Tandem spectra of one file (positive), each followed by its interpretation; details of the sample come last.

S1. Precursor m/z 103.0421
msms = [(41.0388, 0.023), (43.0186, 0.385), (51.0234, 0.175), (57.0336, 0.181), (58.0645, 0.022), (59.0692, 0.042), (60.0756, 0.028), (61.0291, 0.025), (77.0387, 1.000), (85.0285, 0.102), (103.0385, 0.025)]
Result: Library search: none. Formula: undetermined. RT = 21.2 min

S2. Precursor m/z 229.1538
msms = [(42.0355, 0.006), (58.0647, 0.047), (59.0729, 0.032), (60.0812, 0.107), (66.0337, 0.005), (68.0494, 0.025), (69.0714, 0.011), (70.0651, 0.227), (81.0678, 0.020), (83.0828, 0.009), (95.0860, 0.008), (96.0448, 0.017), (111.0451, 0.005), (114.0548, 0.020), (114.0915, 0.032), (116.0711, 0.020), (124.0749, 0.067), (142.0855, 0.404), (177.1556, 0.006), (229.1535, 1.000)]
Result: Tentatively Tmap, CC(C(=O)N1CCCC1C(=O)[O-])[N+](C)(C)C or a related isomer (C11H21N2O3, [M]+). Likely class: Carboxylic acids and derivatives. RT = 21.2 min.
Peaks: m/z 58.0647 C3H8N+ (C8H13NO3 lost); m/z 60.0812 C3H10N+ (C8H11NO3 lost); m/z 68.0494 C4H6N+ (C7H15NO3 lost); m/z 70.0651 C4H8N+ (C7H13NO3 lost); m/z 96.0448 C5H6NO+ (C6H15NO2 lost); m/z 114.0548 C5H8NO2+ (C6H13NO lost); m/z 114.0915 C6H12NO+ (C5H9NO2 lost); m/z 116.0711 C5H10NO2+ (C6H11NO lost); m/z 124.0749 C7H10NO+ (C4H11NO2 lost); m/z 142.0855 C7H12NO2+ (C4H9NO lost); m/z 229.1535 C11H21N2O3+ precursor
Possible structures for C11H20N2O3 [M]+ (probability): Tmap, CC(C(=O)N1CCCC1C(=O)[O-])[N+](C)(C)C (0.40); not listed (0.60)

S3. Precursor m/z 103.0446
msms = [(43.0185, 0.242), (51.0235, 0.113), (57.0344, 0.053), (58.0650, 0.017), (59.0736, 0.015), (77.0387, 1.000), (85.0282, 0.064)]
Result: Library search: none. Formula: undetermined. RT = 21.3 min

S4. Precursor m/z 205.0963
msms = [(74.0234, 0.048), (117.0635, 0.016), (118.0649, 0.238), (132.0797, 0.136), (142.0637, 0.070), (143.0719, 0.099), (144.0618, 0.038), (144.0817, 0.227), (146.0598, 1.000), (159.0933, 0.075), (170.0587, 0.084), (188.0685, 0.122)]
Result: C11H13N2O2+; most likely C11H12N2O2 as [M+H]+. No structure assigned. Likely class: Indoles and derivatives. RT = 21.5 min.
Peaks: m/z 74.0234 C2H4NO2+ (C9H9N lost); m/z 118.0649 C8H8N+ (C3H5NO2 lost); m/z 132.0797 C9H10N+ (C2H3NO2 lost); m/z 144.0817 C10H10N+ (CH3NO2 lost); m/z 146.0598 C9H8NO+ (C2H5NO lost); m/z 170.0587 C11H8NO+ (H2O + NH3 lost)
Possible structures for C11H12N2O2 [M+H]+ (probability): Tryptophan, NC(Cc1c[nH]c2ccccc12)C(=O)O (0.30); not listed (0.70)

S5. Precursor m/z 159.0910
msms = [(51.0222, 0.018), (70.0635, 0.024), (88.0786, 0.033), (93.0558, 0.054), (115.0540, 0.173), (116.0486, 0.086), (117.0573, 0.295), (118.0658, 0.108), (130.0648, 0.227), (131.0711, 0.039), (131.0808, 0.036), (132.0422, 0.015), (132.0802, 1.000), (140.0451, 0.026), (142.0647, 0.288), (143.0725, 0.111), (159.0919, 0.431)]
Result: C10H11N2+; most likely C10H10N2 as [M+H]+. No structure assigned. RT = 21.5 min.
Peaks: m/z 115.0540 C9H7+ (CH4N2 lost); m/z 116.0486 C8H6N+ (C2H5N lost); m/z 117.0573 C8H7N+•; m/z 118.0658 C8H8N+ (C2H3N lost); m/z 130.0648 C9H8N+ (CH3N lost); m/z 132.0802 C9H10N+ (HCN lost); m/z 142.0647 C10H8N+ (NH3 lost); m/z 143.0725 C10H9N+•; m/z 159.0919 C10H11N2+ precursor

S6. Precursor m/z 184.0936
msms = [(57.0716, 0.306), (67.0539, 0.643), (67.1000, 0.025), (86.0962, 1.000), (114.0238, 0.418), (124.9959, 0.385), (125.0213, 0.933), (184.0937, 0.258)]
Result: Best ion formula, uncertain: C7H15NNaO3+. RT = 21.5 min.
Peaks: m/z 67.0539 C5H7+ (C2H8NNaO3 lost); m/z 86.0962 C5H12N+ (C2H3NaO3 lost); m/z 125.0213 C4H6NaO3+ (C3H9N lost); m/z 184.0937 C7H15NNaO3+ precursor
Possible structures for C7H16NO3 [M+Na]+ (probability): Carnitine, C[N+](C)(C)CC(O)CC(=O)O (0.30); not listed (0.70)

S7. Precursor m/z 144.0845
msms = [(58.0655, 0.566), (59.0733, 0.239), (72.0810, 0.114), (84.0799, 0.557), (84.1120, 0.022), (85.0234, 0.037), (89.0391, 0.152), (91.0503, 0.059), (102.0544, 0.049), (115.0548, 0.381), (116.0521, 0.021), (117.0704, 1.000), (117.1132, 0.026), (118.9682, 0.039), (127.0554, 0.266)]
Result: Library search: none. Formula: undetermined. Small ions: 84.0799 C5H10N+, 72.0810 C4H10N+, 58.0655 C3H8N+. Commonly read as 84.0799 (lysine or pipecolate immonium), though other structures fit. RT = 21.7 min

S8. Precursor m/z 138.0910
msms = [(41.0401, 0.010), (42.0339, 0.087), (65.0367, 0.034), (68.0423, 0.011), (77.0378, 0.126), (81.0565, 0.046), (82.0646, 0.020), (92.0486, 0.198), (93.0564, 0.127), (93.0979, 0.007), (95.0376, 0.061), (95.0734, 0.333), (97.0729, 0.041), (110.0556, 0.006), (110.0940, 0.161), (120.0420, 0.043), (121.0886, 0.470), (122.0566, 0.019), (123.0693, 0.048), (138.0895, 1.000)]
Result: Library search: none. Formula candidates: C8H12NO+ (score 0.73, explains 66%). The first would be C8H11NO as [M+H]+. Under C8H12NO+: peaks explained: 92.0486 C6H6N+, 82.0646 C5H8N+, 77.0378 C6H5+, 42.0339 C2H4N+. Losses from the precursor: C2H6O to 92.0486. RT = 21.7 min

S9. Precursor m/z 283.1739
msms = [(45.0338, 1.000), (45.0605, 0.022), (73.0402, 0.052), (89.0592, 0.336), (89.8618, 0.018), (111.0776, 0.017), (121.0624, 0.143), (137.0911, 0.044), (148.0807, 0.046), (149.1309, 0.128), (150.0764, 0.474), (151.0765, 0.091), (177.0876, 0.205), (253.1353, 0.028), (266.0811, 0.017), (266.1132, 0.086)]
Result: Best ion formula, uncertain: C12H27O7+. This ion alone may not settle the call. RT = 21.8 min.
Peaks: m/z 45.0338 C2H5O+; m/z 89.0592 C4H9O2+ (C8H18O5 lost); m/z 151.0765 C9H11O2+ (C3H16O5 lost)

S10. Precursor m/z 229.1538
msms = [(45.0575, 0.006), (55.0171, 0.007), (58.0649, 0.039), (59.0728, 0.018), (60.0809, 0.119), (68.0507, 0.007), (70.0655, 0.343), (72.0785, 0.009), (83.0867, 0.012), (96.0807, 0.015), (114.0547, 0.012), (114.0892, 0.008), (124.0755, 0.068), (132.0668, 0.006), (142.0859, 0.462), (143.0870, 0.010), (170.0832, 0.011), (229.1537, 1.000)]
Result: Tentatively Tmap, CC(C(=O)N1CCCC1C(=O)[O-])[N+](C)(C)C or a related isomer (C11H21N2O3, [M]+). Likely class: Carboxylic acids and derivatives. RT = 21.8 min.
Peaks: m/z 58.0649 C3H8N+ (C8H13NO3 lost); m/z 60.0809 C3H10N+ (C8H11NO3 lost); m/z 70.0655 C4H8N+ (C7H13NO3 lost); m/z 124.0755 C7H10NO+ (C4H11NO2 lost); m/z 142.0859 C7H12NO2+ (C4H9NO lost); m/z 229.1537 C11H21N2O3+ precursor
Possible structures for C11H20N2O3 [M]+ (probability): Tmap, CC(C(=O)N1CCCC1C(=O)[O-])[N+](C)(C)C (0.41); not listed (0.59)

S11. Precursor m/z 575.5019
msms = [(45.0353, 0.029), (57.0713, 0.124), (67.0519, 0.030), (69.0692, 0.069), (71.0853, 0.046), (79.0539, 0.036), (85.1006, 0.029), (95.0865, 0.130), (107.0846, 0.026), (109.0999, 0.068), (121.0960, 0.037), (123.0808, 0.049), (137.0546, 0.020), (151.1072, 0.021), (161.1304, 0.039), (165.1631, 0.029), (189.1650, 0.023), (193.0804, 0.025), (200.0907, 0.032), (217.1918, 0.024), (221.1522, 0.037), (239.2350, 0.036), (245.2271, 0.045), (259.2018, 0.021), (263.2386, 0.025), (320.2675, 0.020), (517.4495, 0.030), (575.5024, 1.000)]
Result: Best ion formula, uncertain: C37H67O4+. RT = 21.9 min.
Peaks: m/z 69.0692 C5H9+; m/z 71.0853 C5H11+; m/z 79.0539 C6H7+; m/z 85.1006 C6H13+; m/z 95.0865 C7H11+; m/z 107.0846 C8H11+; m/z 109.0999 C8H13+; m/z 123.0808 C8H11O+; m/z 165.1631 C12H21+; m/z 189.1650 C14H21+; m/z 221.1522 C14H21O2+; m/z 239.2350 C16H31O+; m/z 245.2271 C18H29+; m/z 263.2386 C18H31O+; m/z 575.5024 C37H67O4+ precursor

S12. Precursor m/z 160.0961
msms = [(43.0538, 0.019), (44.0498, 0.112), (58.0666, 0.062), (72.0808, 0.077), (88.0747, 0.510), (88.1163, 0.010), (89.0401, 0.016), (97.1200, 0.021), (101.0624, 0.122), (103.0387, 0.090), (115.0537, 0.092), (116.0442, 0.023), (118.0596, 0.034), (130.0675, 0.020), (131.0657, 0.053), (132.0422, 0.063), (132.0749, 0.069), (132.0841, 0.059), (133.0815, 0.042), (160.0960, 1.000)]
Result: C7H14NO3+; most likely C7H13NO3 as [M+H]+. No structure assigned. RT = 21.9 min.
Peaks: m/z 44.0498 C2H6N+ (C5H8O3 lost); m/z 72.0808 C4H10N+ (C3H4O3 lost); m/z 88.0747 C4H10NO+ (C3H4O2 lost); m/z 103.0387 C4H7O3+ (C3H7N lost); m/z 160.0960 C7H14NO3+ precursor

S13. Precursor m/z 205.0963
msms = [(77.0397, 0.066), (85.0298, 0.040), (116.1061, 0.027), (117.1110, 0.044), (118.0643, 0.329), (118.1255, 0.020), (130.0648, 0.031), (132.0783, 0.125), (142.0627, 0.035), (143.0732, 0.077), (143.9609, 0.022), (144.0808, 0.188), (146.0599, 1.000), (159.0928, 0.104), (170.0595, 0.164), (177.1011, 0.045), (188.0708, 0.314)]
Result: C11H13N2O2+; most likely C11H12N2O2 as [M+H]+. No structure assigned. Likely class: Indoles and derivatives. RT = 22.0 min.
Peaks: m/z 77.0397 C6H5+ (C5H8N2O2 lost); m/z 118.0643 C8H8N+ (C3H5NO2 lost); m/z 144.0808 C10H10N+ (CH3NO2 lost); m/z 146.0599 C9H8NO+ (C2H5NO lost); m/z 159.0928 C10H11N2+ (CH2O2 lost); m/z 170.0595 C11H8NO+ (H2O + NH3 lost); m/z 177.1011 C10H13N2O+ (CO lost); m/z 188.0708 C11H10NO2+ (NH3 lost)
Possible structures for C11H12N2O2 [M+H]+ (probability): Tryptophan, NC(Cc1c[nH]c2ccccc12)C(=O)O (0.30); not listed (0.70)

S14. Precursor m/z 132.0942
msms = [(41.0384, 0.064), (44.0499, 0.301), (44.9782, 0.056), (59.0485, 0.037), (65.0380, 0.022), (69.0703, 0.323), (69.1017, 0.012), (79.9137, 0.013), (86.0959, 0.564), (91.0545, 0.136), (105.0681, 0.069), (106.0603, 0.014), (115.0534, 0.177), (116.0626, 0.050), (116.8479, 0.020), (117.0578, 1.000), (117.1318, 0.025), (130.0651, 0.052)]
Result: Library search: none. Formula: undetermined. Small ions: 91.0545 C7H7+. RT = 22.0 min

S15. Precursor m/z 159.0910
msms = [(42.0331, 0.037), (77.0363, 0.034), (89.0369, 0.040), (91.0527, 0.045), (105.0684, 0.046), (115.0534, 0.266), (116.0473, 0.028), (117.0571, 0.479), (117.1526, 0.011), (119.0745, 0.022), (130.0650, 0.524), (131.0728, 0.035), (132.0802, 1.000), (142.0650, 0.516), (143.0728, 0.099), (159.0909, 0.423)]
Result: C10H11N2+; most likely C10H10N2 as [M+H]+. No structure assigned. RT = 22.1 min.
Peaks: m/z 115.0534 C9H7+ (CH4N2 lost); m/z 117.0571 C8H7N+•; m/z 130.0650 C9H8N+ (CH3N lost); m/z 132.0802 C9H10N+ (HCN lost); m/z 142.0650 C10H8N+ (NH3 lost); m/z 159.0909 C10H11N2+ precursor

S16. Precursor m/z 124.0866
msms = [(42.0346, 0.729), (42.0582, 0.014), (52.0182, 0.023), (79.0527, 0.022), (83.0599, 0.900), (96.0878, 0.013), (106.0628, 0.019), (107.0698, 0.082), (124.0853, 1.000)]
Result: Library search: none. Formula candidates: C6H10N3+ (score 0.77, explains 71%). Under C6H10N3+: peaks explained: 83.0599 C4H7N2+, 42.0346 C2H4N+. RT = 22.1 min

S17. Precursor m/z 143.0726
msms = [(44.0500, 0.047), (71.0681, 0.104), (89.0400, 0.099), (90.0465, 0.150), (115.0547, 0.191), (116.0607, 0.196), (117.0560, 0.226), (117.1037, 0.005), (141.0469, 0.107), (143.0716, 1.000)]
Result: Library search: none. Formula: undetermined. Losses from the precursor: HCN to 116.0607, 3 H2O to 89.0400. Small ions: 115.0547 C9H7+. RT = 22.2 min

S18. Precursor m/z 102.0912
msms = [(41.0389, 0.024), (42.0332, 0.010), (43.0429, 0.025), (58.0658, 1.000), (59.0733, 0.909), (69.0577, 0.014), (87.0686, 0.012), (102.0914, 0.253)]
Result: [M]+ of C5H12NO, probably Glycine betaine aldehyde, C[N+](C)(C)CC=O. RT = 22.2 min.
Peaks: m/z 58.0658 C3H8N+ dimethyliminium; m/z 102.0914 C5H12NO+ precursor
Possible structures for C5H12NO [M]+ (probability): Glycine betaine aldehyde, C[N+](C)(C)CC=O (0.87); not listed (0.13)

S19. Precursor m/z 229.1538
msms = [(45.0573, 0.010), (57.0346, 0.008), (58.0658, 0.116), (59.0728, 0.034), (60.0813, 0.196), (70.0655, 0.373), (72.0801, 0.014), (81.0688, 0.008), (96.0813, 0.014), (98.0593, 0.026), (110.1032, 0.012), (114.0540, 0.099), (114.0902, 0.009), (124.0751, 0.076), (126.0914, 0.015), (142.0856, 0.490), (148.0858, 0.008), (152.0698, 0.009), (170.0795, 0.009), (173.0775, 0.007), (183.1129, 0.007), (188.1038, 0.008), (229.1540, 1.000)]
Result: Tentatively Tmap, CC(C(=O)N1CCCC1C(=O)[O-])[N+](C)(C)C or a related isomer (C11H21N2O3, [M]+). Likely class: Carboxylic acids and derivatives. RT = 22.3 min.
Peaks: m/z 58.0658 C3H8N+ (C8H13NO3 lost); m/z 60.0813 C3H10N+ (C8H11NO3 lost); m/z 70.0655 C4H8N+ (C7H13NO3 lost); m/z 98.0593 C5H8NO+ (C6H13NO2 lost); m/z 114.0540 C5H8NO2+ (C6H13NO lost); m/z 124.0751 C7H10NO+ (C4H11NO2 lost); m/z 142.0856 C7H12NO2+ (C4H9NO lost); m/z 229.1540 C11H21N2O3+ precursor
Possible structures for C11H20N2O3 [M]+ (probability): Tmap, CC(C(=O)N1CCCC1C(=O)[O-])[N+](C)(C)C (0.40); not listed (0.60)

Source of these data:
Organism or sample type: Homo sapiens
MS platform: 6545 Q-TOF LC/MS
Study: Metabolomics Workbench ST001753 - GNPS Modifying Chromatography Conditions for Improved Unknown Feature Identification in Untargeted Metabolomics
